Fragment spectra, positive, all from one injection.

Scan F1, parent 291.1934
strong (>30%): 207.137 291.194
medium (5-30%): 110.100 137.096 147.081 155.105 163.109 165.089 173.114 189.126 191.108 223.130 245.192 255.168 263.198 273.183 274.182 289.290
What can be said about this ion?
Ion formula probably C18H27O3+. (p = 0.68). It comes off at 5.2 min.
Peak formulas, by exact mass: 291.194: C18H27O3+ precursor; 273.183: C18H25O2+; 263.198: C17H27O2+; 223.130: C13H19O3+; 207.137: C13H19O2+; 191.108: C12H15O2+; 189.126: C13H17O+; 165.089: C10H13O2+; 155.105: C9H15O2+; 147.081: C10H11O+; 137.096: C9H13O+

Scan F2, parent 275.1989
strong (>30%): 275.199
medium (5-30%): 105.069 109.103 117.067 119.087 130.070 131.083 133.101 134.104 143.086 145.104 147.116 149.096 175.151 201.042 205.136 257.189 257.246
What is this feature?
Ion formula probably C18H27O2+. It comes off at 3.9 min.

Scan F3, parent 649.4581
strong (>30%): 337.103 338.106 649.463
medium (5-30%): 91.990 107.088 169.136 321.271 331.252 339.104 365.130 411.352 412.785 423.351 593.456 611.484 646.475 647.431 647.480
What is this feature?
Ion formula probably C40H66KO4+. Another ion of the same compound would help confirm this. It comes off at 8.8 min.

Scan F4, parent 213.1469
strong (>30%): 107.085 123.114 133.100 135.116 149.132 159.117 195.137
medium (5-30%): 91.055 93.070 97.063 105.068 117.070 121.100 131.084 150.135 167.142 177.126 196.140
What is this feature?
Likely formula C12H20O3 ([M+H]+, ion C12H21O3+). (p = 0.79). It comes off at 4.1 min.
Peak formulas, by exact mass: 195.137: C12H19O2+; 177.126: C12H17O+; 167.142: C11H19O+; 159.117: C12H15+; 149.132: C11H17+; 135.116: C10H15+; 133.100: C10H13+; 131.084: C10H11+; 123.114: C9H15+; 121.100: C9H13+; 117.070: C9H9+; 107.085: C8H11+; 105.068: C8H9+; 97.063: C6H9O+; 93.070: C7H9+; 91.055: C7H7+
Possible structures (probability): Dodecanedioic acid, O=C(O)CCCCCCCCCCC(=O)O as [M+H-H2O]+: 17%; oxacyclotridecane-2,9-dione, O=C1CCCCCCC(=O)OCCCC1 as [M+H]+: 5%; not listed: 78%

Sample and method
Organism: Homo sapiens
Mass spectrometer: maXis
Preparation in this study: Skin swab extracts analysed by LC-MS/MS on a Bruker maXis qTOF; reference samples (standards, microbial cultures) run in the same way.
Material: skin swab
Study: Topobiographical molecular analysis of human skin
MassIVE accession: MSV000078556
